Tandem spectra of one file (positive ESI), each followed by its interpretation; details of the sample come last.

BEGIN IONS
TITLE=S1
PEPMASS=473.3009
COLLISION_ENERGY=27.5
60.0453 18
91.0548 68 C7H7+
94.0656 16
97.0891 26
110.0970 28
119.0495 203 C8H7O+
147.0441 592 C9H7O2+
178.1594 13
223.2166 10
238.2160 21
250.2165 22
253.2276 43 C15H29N2O+
261.2328 42 C17H29N2+
273.2319 16
291.2430 10
327.2642 999 C18H35N2O3+ (loss of C9H6O2)
455.2913 32
473.3014 618 C27H41N2O5+ precursor
END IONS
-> Ion formula probably C27H41N2O5+. (p = 0.84).

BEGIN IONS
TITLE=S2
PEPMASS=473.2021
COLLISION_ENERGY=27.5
67.0550 228 C5H7+
69.0343 83 C4H5O+
70.0659 75
80.0502 91
85.0292 145 C4H5O2+
85.0655 109 C5H9O+
86.0971 73
91.0549 109 C7H7+
93.0704 91 C7H9+
94.0658 85
95.0862 999 C7H11+
97.0891 159
105.0703 81 C8H9+
107.0858 97 C8H11+
110.0969 232
113.0600 145 C6H9O2+
119.0497 197 C8H7O+
119.0860 175 C9H11+
121.1020 70 C9H13+
123.0810 312 C8H11O+
135.1171 167 C10H15+
147.0442 763 C9H7O2+
147.1172 72 C11H15+
149.0964 314 C10H13O+
161.1327 147 C12H17+
163.1122 72 C11H15O+
165.1276 83 C11H17O+
178.1595 89
189.1277 159 C13H17O+
207.1382 739 C13H19O2+
223.2176 187
253.2275 72
261.2325 171
273.2325 209
309.2537 77
327.2640 475
END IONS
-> C22H33O11+; most likely C22H32O11 as [M+H]+. No structure assigned. (p = 0.76).

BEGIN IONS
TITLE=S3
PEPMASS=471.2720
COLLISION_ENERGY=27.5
55.0552 32 C4H7+
57.0343 10 C3H5O+
57.0709 6 C4H9+
67.0551 70 C5H7+
69.0707 27 C5H9+
71.0125 8 C3H3O2+
79.0551 28 C6H7+
81.0342 12 C5H5O+
81.0707 62 C6H9+
83.0500 5
83.0863 22 C6H11+
85.0292 5
91.0548 14 C7H7+
93.0704 20 C7H9+
95.0501 5
95.0862 40 C7H11+
97.0287 5
97.0658 5
97.1017 13 C7H13+
105.0702 8 C8H9+
107.0857 10 C8H11+
109.1018 33 C8H13+
119.0860 10 C9H11+
121.1014 9 C9H13+
123.1174 9 C9H15+
125.0965 7 C8H13O+
133.1014 10 C10H13+
134.9820 127
135.1171 5
157.1014 6 C12H13+
173.1182 20 C9H17O3+
195.1387 6 C12H19O2+
307.1190 6 C16H19O6+ (loss of C10H21Na)
337.2735 39
359.2564 19 C21H36NaO3+ (loss of C5H4O3)
471.2726 999 C26H40NaO6+ precursor
END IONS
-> Ion formula probably C26H40NaO6+. (p = 0.67).

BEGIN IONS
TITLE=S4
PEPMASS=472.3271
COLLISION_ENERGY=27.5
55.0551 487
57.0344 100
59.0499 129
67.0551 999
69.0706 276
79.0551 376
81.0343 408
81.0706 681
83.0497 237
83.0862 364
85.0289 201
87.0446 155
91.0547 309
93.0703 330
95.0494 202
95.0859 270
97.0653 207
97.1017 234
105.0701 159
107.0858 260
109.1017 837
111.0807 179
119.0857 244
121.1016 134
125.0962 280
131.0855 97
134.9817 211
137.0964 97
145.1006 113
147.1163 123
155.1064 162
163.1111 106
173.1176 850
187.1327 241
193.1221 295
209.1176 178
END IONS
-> Low-mass fragments fit 173.1176 C9H17O3+, 137.0964 C9H13O+, 131.0855 C10H11+, 125.0962 C8H13O+, 121.1016 C9H13+, 119.0857 C9H11+, 111.0807 C7H11O+, 109.1017 C8H13+, 107.0858 C8H11+, 105.0701 C8H9+, 97.1017 C7H13+, 97.0653 C6H9O+, 95.0859 C7H11+, 95.0494 C6H7O+, 93.0703 C7H9+, 91.0547 C7H7+, 87.0446 C4H7O2+, 85.0289 C4H5O2+, 83.0862 C6H11+, 83.0497 C5H7O+, 81.0706 C6H9+. Possible markers: 91.0547 (benzyl or tropylium).

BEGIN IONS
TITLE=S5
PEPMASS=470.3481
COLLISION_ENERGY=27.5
55.0551 134 C4H7+
67.0551 476 C5H7+
69.0707 133 C5H9+
79.0550 220 C6H7+
81.0706 609 C6H9+
83.0499 50 C5H7O+
83.0863 124 C6H11+
85.0654 46 C5H9O+
87.0447 56 C4H7O2+
91.0548 204 C7H7+
93.0705 439 C7H9+
95.0862 211 C7H11+
97.0654 113 C6H9O+
105.0704 115 C8H9+
107.0860 213 C8H11+
109.1016 46 C8H13+
111.0808 56 C7H11O+
117.0702 112 C9H9+
119.0857 92 C9H11+
121.1016 124 C9H13+
131.0858 175 C10H11+
133.1014 190 C10H13+
135.1170 151 C10H15+
145.1013 46 C11H13+
149.1327 422 C11H17+
159.1171 221 C12H15+
177.1277 238 C12H17O+
195.1381 999 C12H19O2+
209.1539 55 C13H21O2+
213.1485 258 C12H21O3+
227.1642 930 C13H23O3+
353.2483 49 C24H33O2+ (loss of C2H15NO4)
371.2585 50 C24H35O3+ (loss of C2H13NO3)
403.2824 86
417.3000 58 C26H41O4+ (loss of 2 H2O + NH3)
447.1800 50
END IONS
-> Ion formula probably C26H48NO6+. (p = 0.76).

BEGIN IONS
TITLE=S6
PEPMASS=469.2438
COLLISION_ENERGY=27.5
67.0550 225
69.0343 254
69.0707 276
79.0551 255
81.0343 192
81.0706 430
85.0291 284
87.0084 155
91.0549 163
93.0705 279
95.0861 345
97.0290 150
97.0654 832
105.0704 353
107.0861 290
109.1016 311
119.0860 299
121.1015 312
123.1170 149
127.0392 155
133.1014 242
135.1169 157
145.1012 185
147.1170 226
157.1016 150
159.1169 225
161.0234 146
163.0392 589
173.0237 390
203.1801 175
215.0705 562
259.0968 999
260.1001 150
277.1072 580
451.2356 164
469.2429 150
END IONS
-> Precursor loses H2O to 451.2356. Candidate ion formulas, none certain: C24H37O9+ (score 0.89, explains 80%). The first would be C24H36O9 as [M+H]+. If C24H37O9+: assigned ions: 277.1072 C15H17O5+, 215.0705 C13H11O3+, 203.1801 C15H23+, 163.0392 C9H7O3+, 161.0234 C9H5O3+, 159.1169 C12H15+, 157.1016 C12H13+, 147.1170 C11H15+, 145.1012 C11H13+, 135.1169 C10H15+, 133.1014 C10H13+, 127.0392 C6H7O3+, 123.1170 C9H15+, 121.1015 C9H13+, 119.0860 C9H11+, 109.1016 C8H13+, 107.0861 C8H11+, 105.0704 C8H9+, 97.0654 C6H9O+, 97.0290 C5H5O2+, 95.0861 C7H11+, 93.0705 C7H9+, 91.0549 C7H7+, 87.0084 C3H3O3+, 85.0291 C4H5O2+, 81.0706 C6H9+, 81.0343 C5H5O+, 79.0551 C6H7+, 69.0707 C5H9+, 69.0343 C4H5O+, 67.0550 C5H7+.

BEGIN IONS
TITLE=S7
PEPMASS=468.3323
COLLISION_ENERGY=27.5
55.0551 493 C4H7+
57.0342 132 C3H5O+
57.0708 141 C4H9+
67.0551 480 C5H7+
69.0706 368 C5H9+
71.0863 130 C5H11+
79.0550 310 C6H7+
81.0706 488 C6H9+
83.0862 313 C6H11+
91.0549 340 C7H7+
93.0704 362 C7H9+
95.0860 331 C7H11+
97.1017 237 C7H13+
98.9847 585
100.9889 172
105.0703 348 C8H9+
107.0858 194 C8H11+
109.1015 136 C8H13+
119.0856 176 C9H11+
129.0701 239 C10H9+
131.0853 317 C10H11+
143.0856 159 C11H11+
145.1013 174 C11H13+
155.0108 392
157.1015 146 C12H13+
203.1278 157 C10H19O4+
311.2564 157
312.2611 334
313.2676 199
314.2733 630
351.2306 233
369.2422 402
401.2697 999 C25H37O4+ (loss of CH9NO2)
415.2820 200
433.2945 445
450.2617 249
END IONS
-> C26H46NO6+; most likely C26H42O6 as [M+NH4]+. No structure assigned. (p = 0.85).

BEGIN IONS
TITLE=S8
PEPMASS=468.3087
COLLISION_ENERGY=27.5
55.0552 154 C4H7+
57.0345 72 C3H5O+
57.0709 94 C4H9+
67.0550 45 C5H7+
69.0707 187 C5H9+
71.0864 65 C5H11+
79.0550 45 C6H7+
81.0707 60 C6H9+
83.0864 200 C6H11+
85.1018 39
91.0552 20
93.0703 34
95.0860 47 C7H11+
97.0656 21
97.1017 126 C7H13+
98.9848 30
105.0706 22
111.1174 22
113.0002 306 CH6O4P+
117.0698 18
121.1014 34
124.9378 79
131.0859 26
155.0100 18
155.0861 21
156.9639 127
169.0261 201 C4H10O5P+
187.0370 59 C4H12O6P+
198.9753 18
212.9890 20
237.2210 18
311.2581 999 C19H35O3+ (loss of C3H12NO4P)
314.2769 46
351.2303 23
405.2397 36
436.1931 26
END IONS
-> Ion formula probably C22H47NO7P+. Class: Glycerophospholipids. (p = 0.82).

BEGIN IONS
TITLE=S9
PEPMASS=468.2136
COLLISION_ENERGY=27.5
67.0547 24
69.0703 25
79.0550 41 C6H7+
91.0548 39
93.0705 86 C7H9+
94.0657 90 C6H8N+
95.0736 91
96.0814 211 C6H10N+
97.0653 135 C6H9O+
108.0813 98 C7H10N+
110.0969 400 C7H12N+
120.0811 247 C8H10N+
136.0756 26
138.0915 416 C8H12NO+
147.0443 41 C9H7O2+
148.0758 78 C9H10NO+
161.0705 35
163.0392 51 C9H7O3+
166.0865 530 C9H12NO2+
173.0237 38
201.1028 41 C12H13N2O+
215.0699 69
229.0968 31
243.1130 27
255.1133 31
257.1281 30
259.0967 163 C15H15O4+
275.1386 56
277.1084 37
285.1228 60
297.1232 33
299.1390 43 C17H19N2O3+ (loss of C8H11NO3)
303.1340 999 C16H19N2O4+ (loss of C9H11NO2)
315.1341 137 C17H19N2O4+ (loss of C8H11NO2)
450.2033 41 C25H28N3O5+ (loss of H2O)
468.2137 382 C25H30N3O6+ precursor
END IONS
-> C25H30N3O6+; most likely C25H29N3O6 as [M+H]+. No structure assigned. (p = 0.72).

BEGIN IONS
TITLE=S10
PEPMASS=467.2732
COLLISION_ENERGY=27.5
84.0812 6
147.0442 5
310.1626 22 C14H25NNaO5+ (loss of C8H15NO2)
324.1783 11 C15H27NNaO5+ (loss of C7H13NO2)
346.1996 23 C18H29NNaO4+ (loss of C4H11NO3)
364.2075 7
379.1686 5
389.2411 15 C20H34N2NaO4+ (loss of C2H6O3)
407.2530 16 C20H36N2NaO5+ (loss of C2H4O2)
431.2523 16
449.2625 274 C22H38N2NaO6+ (loss of H2O)
467.2730 999 C22H40N2NaO7+ precursor
END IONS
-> Ion formula probably C22H40N2NaO7+. (p = 0.86).
Structure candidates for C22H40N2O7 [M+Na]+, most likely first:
- Broussonetine J, CC(=O)N1CCCCC1C(O)C(O)CCCCCCC1C(O)C(O)C(CO)N1C(C)=O, p=0.42
- something else, p=0.58

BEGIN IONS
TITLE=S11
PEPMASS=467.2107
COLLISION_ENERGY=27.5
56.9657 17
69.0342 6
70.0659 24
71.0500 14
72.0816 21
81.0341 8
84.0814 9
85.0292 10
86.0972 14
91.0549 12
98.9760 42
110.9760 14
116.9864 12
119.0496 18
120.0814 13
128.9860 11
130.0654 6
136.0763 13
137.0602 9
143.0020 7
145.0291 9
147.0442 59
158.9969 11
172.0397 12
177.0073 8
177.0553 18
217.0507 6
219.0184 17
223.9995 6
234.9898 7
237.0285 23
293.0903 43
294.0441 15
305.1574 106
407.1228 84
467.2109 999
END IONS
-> Low-mass fragments fit 137.0602 C8H9O2+, 136.0763 C8H10NO+, 130.0654 C9H8N+, 120.0814 C8H10N+, 91.0549 C7H7+, 86.0972 C5H12N+, 84.0814 C5H10N+, 81.0341 C5H5O+, 69.0342 C4H5O+.

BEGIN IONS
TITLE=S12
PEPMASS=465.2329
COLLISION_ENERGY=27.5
53.0394 41 C4H5+
55.0552 165 C4H7+
57.0708 163 C4H9+
67.0550 73 C5H7+
69.0342 176 C4H5O+
69.0707 814 C5H9+
71.0498 109 C4H7O+
71.0862 84 C5H11+
73.0292 50 C3H5O2+
73.0657 125 C4H9O+
79.0548 44 C6H7+
81.0340 103 C5H5O+
81.0703 89 C6H9+
85.0291 340 C4H5O2+
85.1018 69 C6H13+
87.0083 208 C3H3O3+
89.0603 338 C4H9O2+
91.0548 47 C7H7+
93.0708 49 C7H9+
95.0862 44 C7H11+
97.0288 228 C5H5O2+
105.0186 236 C3H5O4+
107.0860 53 C8H11+
109.0286 149 C6H5O2+
111.1173 774 C8H15+
127.0392 305 C6H7O3+
129.1276 999 C8H17O+
145.0500 129 C6H9O4+
199.1693 114 C12H23O2+
217.1799 52 C12H25O3+
231.0503 66 C9H11O7+
255.0902 50
287.0553 71
289.0601 90
293.1325 63
302.1375 70
END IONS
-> C21H37O11+; most likely C21H36O11 as [M+H]+. No structure assigned. (p = 0.84).

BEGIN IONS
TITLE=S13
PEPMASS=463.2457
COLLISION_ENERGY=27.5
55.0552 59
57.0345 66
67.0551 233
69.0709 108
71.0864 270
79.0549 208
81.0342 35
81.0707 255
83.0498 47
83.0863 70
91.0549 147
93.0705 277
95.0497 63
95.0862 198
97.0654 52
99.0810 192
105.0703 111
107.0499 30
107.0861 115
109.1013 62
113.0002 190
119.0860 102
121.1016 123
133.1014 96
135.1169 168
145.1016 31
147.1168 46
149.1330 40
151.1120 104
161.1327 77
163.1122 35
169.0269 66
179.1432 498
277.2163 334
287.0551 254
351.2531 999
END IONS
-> Candidate ion formulas, none certain: C22H40O8P+ (score 0.57, explains 75%). The first would be C22H39O8P as [M+H]+. If C22H40O8P+: peaks explained: 351.2531 C21H35O4+, 277.2163 C18H29O2+, 179.1432 C12H19O+, 169.0269 C4H10O5P+, 161.1327 C12H17+, 151.1120 C10H15O+, 149.1330 C11H17+, 147.1168 C11H15+, 135.1169 C10H15+, 133.1014 C10H13+, 121.1016 C9H13+, 119.0860 C9H11+, 113.0002 CH6O4P+, 109.1013 C8H13+, 107.0861 C8H11+, 105.0703 C8H9+, 99.0810 C6H11O+, 97.0654 C6H9O+, 95.0862 C7H11+, 95.0497 C6H7O+, 93.0705 C7H9+, 91.0549 C7H7+, 83.0863 C6H11+, 83.0498 C5H7O+, 81.0707 C6H9+, 79.0549 C6H7+, 71.0864 C5H11+, 69.0709 C5H9+, 67.0551 C5H7+, 57.0345 C3H5O+, 55.0552 C4H7+.

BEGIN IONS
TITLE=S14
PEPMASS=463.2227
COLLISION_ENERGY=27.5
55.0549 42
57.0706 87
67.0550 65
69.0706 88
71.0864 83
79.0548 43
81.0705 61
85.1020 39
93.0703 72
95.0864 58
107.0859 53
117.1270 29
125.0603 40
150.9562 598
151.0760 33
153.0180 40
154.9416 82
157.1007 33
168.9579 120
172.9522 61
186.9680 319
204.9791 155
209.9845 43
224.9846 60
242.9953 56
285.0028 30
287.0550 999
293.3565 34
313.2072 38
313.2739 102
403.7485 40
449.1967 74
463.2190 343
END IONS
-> Low-mass fragments fit 107.0859 C8H11+, 93.0703 C7H9+, 81.0705 C6H9+, 69.0706 C5H9+.

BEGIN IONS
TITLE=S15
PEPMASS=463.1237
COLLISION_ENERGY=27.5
135.0443 13
137.0234 20
151.0390 31
153.0183 49 C7H5O4+
217.0496 14
227.1279 13
243.0648 12
283.1541 15
287.0550 999 C15H11O6+ (loss of C7H12O5)
288.0591 14
298.0472 44
299.0555 10
300.0629 20
310.0473 13
311.0549 28
312.0627 25
313.0706 154
314.0783 56
325.0706 29
327.0856 36
328.0577 52
338.0784 21
343.0812 219
353.1019 36
355.0822 12
367.0807 49
373.0921 21
381.0958 15
397.0910 32
409.0925 22
427.1033 70 C22H19O9+ (loss of 2 H2O)
445.1132 134 C22H21O10+ (loss of H2O)
463.1268 287 C22H23O11+ precursor
END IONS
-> Ion formula probably C22H23O11+. This spectrum alone may not be enough to confirm it. (p = 0.72).

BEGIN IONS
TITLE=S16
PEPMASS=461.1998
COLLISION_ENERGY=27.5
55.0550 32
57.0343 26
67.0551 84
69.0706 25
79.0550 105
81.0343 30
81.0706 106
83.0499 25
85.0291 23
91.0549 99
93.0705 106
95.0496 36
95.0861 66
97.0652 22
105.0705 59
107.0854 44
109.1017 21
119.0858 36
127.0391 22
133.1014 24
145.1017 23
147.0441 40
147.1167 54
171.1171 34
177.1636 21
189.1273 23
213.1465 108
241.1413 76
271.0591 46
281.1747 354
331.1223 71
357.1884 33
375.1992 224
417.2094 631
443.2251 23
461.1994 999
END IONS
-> Low-mass fragments fit 171.1171 C13H15+, 119.0858 C9H11+, 107.0854 C8H11+, 105.0705 C8H9+, 95.0861 C7H11+, 95.0496 C6H7O+, 93.0705 C7H9+, 91.0549 C7H7+, 81.0706 C6H9+, 79.0550 C6H7+. Possible markers: 91.0549 (benzyl or tropylium).

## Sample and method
Organism listed for the study: Broussonetia papyrifera
Mass spectrometer: Q Exactive
Study: Reference metabolome of Broussonetia papyrifera, several tissues, redundant spectra removed
